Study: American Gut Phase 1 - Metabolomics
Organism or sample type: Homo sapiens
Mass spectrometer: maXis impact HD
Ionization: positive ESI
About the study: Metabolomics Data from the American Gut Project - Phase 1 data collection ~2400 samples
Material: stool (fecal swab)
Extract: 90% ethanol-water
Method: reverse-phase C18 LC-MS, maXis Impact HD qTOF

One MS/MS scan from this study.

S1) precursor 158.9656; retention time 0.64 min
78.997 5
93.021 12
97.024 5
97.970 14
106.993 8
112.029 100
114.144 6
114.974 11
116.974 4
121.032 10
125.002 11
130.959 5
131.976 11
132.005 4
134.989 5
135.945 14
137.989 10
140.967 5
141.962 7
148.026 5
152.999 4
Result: Likely inorganic or metal-containing ion. A better scan would help confirm this. Confidence 0.72.
